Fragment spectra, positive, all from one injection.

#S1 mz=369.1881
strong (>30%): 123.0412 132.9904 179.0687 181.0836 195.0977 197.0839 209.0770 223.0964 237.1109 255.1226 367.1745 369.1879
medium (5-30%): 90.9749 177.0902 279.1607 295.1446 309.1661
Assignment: Best ion formula, uncertain: C17H30NaO7+. A better scan would help confirm this. Retention 12.3 min.

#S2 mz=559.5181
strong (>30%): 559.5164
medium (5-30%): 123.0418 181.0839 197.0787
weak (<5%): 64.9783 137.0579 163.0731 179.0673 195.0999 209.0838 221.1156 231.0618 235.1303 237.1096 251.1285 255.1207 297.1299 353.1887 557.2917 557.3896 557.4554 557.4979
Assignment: Best ion formula, uncertain: C34H68N2NaO2+. Another ion of the same compound would help confirm this. Retention 12.3 min.

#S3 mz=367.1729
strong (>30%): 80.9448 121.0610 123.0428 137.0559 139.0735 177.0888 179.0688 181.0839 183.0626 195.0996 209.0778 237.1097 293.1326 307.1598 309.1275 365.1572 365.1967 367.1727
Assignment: C17H28NaO7+; most likely C17H28O7 as [M+Na]+. No structure assigned. A better scan would help confirm this. Retention 12.5 min.
Peaks:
  m/z 123.0428 C5H8NaO2+
  m/z 139.0735 C6H12NaO2+
  m/z 177.0888 C9H14NaO2+
  m/z 179.0688 C8H12NaO3+
  m/z 181.0839 C8H14NaO3+
  m/z 183.0626 C7H12NaO4+
  m/z 195.0996 C9H16NaO3+
  m/z 209.0778 C9H14NaO4+
  m/z 237.1097 C11H18NaO4+
  m/z 367.1727 precursor

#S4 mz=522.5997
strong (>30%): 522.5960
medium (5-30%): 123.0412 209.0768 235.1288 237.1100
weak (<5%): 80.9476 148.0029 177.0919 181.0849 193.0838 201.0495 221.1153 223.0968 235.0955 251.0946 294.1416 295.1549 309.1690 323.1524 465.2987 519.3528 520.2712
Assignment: Best ion formula, uncertain: C36H76N+. A better scan would help confirm this. Retention 13.0 min.

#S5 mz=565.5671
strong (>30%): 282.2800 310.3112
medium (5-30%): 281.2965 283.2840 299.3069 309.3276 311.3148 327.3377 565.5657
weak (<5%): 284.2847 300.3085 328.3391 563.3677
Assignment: Likely N-[2-(hexadecanoylamino)ethyl]octadecanamide, CCCCCCCCCCCCCCCCCC(=O)NCCNC(=O)CCCCCCCCCCCCCCC or a close isomer (C36H72N2O2, [M+H]+). Retention 13.1 min.
Peaks:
  m/z 281.2965 C18H37N2+
  m/z 282.2800 C18H36NO+
  m/z 299.3069 C18H39N2O+
  m/z 309.3276 C20H41N2+
  m/z 310.3112 C20H40NO+
  m/z 327.3377 C20H43N2O+
  m/z 565.5657 precursor
Chance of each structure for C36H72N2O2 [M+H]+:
  0.73 N-[2-(hexadecanoylamino)ethyl]octadecanamide, CCCCCCCCCCCCCCCCCC(=O)NCCNC(=O)CCCCCCCCCCCCCCC
  0.27 not listed

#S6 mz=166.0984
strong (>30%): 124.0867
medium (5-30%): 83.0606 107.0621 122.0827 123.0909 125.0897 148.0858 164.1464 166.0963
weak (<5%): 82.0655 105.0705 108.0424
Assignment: C8H12N3O+; most likely C8H11N3O as [M+H]+. No structure assigned. A better scan would help confirm this. Retention 13.1 min.
Peaks:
  m/z 82.0655 C5H8N+ (loss of C3H4N2O)
  m/z 83.0606 C4H7N2+ (loss of C4H5NO)
  m/z 123.0909 C7H11N2+ (loss of HNCO)
  m/z 124.0867 C6H10N3+ (loss of C2H2O)
  m/z 166.0963 precursor

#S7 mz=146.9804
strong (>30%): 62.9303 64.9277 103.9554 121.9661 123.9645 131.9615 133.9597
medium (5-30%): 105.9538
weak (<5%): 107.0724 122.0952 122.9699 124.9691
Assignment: Reads as inorganic or metal-containing ion. Retention 13.2 min.

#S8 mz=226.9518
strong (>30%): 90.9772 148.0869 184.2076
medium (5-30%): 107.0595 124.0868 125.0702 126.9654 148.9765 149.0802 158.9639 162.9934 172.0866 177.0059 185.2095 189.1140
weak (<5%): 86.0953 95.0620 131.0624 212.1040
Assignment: Reads as inorganic or metal-containing ion. A better scan would help confirm this. Retention 13.2 min.

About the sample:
Source: Homo sapiens
MS platform: maXis
Preparation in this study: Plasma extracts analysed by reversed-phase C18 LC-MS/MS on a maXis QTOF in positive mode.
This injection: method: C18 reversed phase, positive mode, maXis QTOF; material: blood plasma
Title: ONR - Human-Plasma - QTOF
